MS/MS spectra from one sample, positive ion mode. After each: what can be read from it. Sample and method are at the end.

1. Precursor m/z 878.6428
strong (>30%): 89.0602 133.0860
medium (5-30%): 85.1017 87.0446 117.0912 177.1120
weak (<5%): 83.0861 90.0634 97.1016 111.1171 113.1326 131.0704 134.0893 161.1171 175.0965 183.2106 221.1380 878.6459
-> Ion C43H92NO16+, likely [M+NH4]+ of C43H88O16; structure open. Estimated probability 0.71. Elutes at 328 s.
Candidates for C43H88O16 [M+NH4]+, with the chance of each: CCCCCCCCCCCCCOCCOCCOCCOCCOCCOCCOCCOCCOCCOCCOCCOCCOCCOCCOCCO (36%) | CC(C)CCCCCCCCCCOCCOCCOCCOCCOCCOCCOCCOCCOCCOCCOCCOCCOCCOCCOCCO (7%) | none of these (57%)

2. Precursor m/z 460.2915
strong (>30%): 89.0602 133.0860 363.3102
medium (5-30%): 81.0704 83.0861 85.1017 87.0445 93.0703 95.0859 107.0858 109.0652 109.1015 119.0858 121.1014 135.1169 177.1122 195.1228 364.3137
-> Ion C20H46NO8S+, likely [M+NH4]+ of C20H42O8S; structure open. A better scan would help confirm this. Estimated probability 0.80. Elutes at 325 s.
Candidates for C20H42O8S [M+NH4]+, with the chance of each: CCCCCCCCCCCCOCCOCCOCCOCCOS(=O)(=O)O (39%) | none of these (61%)

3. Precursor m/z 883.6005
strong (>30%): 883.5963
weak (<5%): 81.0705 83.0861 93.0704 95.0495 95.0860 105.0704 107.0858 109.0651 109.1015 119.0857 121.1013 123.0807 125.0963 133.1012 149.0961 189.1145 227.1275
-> Best ion formula, uncertain: C43H88NaO16+. This ion alone may not settle the call. Estimated probability 0.54. Elutes at 326 s.

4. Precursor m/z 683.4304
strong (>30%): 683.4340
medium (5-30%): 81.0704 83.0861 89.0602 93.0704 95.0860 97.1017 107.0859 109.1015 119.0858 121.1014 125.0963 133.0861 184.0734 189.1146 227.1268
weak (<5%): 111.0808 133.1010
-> Low-mass fragments fit 119.0858 C9H11+, 109.1015 C8H13+, 107.0859 C8H11+, 97.1017 C7H13+, 95.0860 C7H11+, 93.0704 C7H9+, 89.0602 C4H9O2+, 81.0704 C6H9+. Elutes at 324 s.

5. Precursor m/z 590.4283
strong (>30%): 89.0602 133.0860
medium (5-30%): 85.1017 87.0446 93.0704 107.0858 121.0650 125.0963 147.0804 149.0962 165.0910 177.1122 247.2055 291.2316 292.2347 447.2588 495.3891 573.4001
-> Tentatively CCCCCCCCCc1ccc(OCCOCCOCCOCCOCCOCCOCCOCCO)cc1 or a related isomer (C31H56O9, [M+NH4]+). Estimated probability 0.52. Elutes at 326 s.
Candidates for C31H56O9 [M+NH4]+, with the chance of each: CCCCCCCCCc1ccc(OCCOCCOCCOCCOCCOCCOCCOCCO)cc1 (30%) | CCCCCCC(C)(C)c1ccc(OCCOCCOCCOCCOCCOCCOCCOCCO)cc1 (20%) | none of these (50%)

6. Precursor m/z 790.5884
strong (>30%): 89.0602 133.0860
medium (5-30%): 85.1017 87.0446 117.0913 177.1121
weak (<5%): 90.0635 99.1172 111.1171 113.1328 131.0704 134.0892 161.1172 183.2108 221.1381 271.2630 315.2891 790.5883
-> Ion C39H84NO14+, likely [M+NH4]+ of C39H80O14; structure open. Estimated probability 0.84. Elutes at 330 s.
Candidates for C39H80O14 [M+NH4]+, with the chance of each: CCCCCCCCCCCCCOCCOCCOCCOCCOCCOCCOCCOCCOCCOCCOCCOCCOCCO (45%) | CC(C)CCCCCCCCCCOCCOCCOCCOCCOCCOCCOCCOCCOCCOCCOCCOCCOCCO (5%) | none of these (50%)

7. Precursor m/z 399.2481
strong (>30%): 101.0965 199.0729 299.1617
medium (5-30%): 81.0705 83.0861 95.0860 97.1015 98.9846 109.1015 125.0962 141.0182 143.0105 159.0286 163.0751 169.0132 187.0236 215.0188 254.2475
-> Low-mass fragments fit 109.1015 C8H13+, 101.0965 C6H13O+, 97.1015 C7H13+, 95.0860 C7H11+, 83.0861 C6H11+, 81.0705 C6H9+. Elutes at 325 s.

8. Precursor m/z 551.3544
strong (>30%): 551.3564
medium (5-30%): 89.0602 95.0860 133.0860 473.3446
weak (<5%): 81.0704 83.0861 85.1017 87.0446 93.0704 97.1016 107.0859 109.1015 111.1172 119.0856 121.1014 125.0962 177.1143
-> Ion C29H52NaO8+, likely [M+Na]+ of C29H52O8; structure open. A better scan would help confirm this. Estimated probability 0.87. Elutes at 327 s.
Candidates for C29H52O8 [M+Na]+, with the chance of each: CCCCCCC(C)(C)c1ccc(OCCOCCOCCOCCOCCOCCOCCO)cc1 (29%) | CCCCCCCCCc1ccc(OCCOCCOCCOCCOCCOCCOCCO)cc1 (4%) | none of these (67%)

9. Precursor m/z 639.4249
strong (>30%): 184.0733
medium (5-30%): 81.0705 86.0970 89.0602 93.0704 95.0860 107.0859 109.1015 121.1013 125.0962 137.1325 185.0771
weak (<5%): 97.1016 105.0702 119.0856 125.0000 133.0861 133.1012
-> Low-mass fragments fit 137.1325 C10H17+, 109.1015 C8H13+, 107.0859 C8H11+, 95.0860 C7H11+, 93.0704 C7H9+, 89.0602 C4H9O2+, 86.0970 C5H12N+, 81.0705 C6H9+. Elutes at 324 s.

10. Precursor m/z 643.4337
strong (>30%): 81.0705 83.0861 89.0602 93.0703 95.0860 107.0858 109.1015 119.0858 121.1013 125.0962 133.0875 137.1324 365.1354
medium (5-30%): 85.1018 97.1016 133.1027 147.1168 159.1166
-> Low-mass fragments fit 137.1324 C10H17+, 119.0858 C9H11+, 109.1015 C8H13+, 107.0858 C8H11+, 95.0860 C7H11+, 93.0703 C7H9+, 89.0602 C4H9O2+, 81.0705 C6H9+. Elutes at 325 s.

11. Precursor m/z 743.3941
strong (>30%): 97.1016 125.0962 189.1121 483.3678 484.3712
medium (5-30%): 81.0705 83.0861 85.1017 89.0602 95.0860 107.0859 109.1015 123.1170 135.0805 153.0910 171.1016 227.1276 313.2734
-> A weak lead: PI 25:1;O2, C34H63O15P, [M+H]+. A better scan would help confirm this. Estimated probability 0.56. Elutes at 324 s.

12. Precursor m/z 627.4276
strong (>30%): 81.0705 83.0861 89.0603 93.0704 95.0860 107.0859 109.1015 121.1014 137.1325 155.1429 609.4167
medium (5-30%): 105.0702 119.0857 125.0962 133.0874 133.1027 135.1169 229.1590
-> Best ion formula, uncertain: C38H59O7+. Estimated probability 0.85. Elutes at 328 s.

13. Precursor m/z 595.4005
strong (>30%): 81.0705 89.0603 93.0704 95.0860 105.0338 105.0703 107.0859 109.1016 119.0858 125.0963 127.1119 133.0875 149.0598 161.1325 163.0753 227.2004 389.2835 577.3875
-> Low-mass fragments fit 161.1325 C12H17+, 127.1119 C8H15O+, 119.0858 C9H11+, 109.1016 C8H13+, 107.0859 C8H11+, 95.0860 C7H11+, 89.0603 C4H9O2+, 81.0705 C6H9+. Elutes at 323 s.

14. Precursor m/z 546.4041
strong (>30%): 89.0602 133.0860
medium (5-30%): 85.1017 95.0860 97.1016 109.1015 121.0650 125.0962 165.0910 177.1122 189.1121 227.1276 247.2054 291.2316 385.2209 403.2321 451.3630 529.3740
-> Best ion formula, uncertain: C30H52N5O4+. This spectrum alone may not be enough to confirm it. Estimated probability 0.58. Elutes at 328 s.
Candidates for C30H51N5O4 [M+H]+, with the chance of each: CNC(C(=O)NC(C(=O)N(C)C(C(=O)NC(C(=O)NCCc1ccccc1)C(C)C)C(C)C)C(C)C)C(C)C (28%) | Rhabdopeptide K, CNC(C(=O)NC(C(=O)NC(C(=O)N(C)C(C(=O)NCCc1ccccc1)C(C)C)C(C)C)C(C)C)C(C)C (5%) | none of these (67%)

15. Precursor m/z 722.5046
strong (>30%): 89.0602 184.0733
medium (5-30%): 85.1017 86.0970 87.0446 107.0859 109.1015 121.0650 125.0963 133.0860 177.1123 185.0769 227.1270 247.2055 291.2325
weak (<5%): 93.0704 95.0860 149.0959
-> Low-mass fragments fit 121.0650 C8H9O+, 109.1015 C8H13+, 107.0859 C8H11+, 89.0602 C4H9O2+, 87.0446 C4H7O2+, 86.0970 C5H12N+, 85.1017 C6H13+. Elutes at 325 s.

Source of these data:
Listed for the study as a whole: Homo sapiens, environmental samples
Mass spectrometer: Orbitrap (Q-Exactive)
Preparation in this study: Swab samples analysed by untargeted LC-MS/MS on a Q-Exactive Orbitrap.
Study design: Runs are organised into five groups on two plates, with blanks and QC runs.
Material: swab
MassIVE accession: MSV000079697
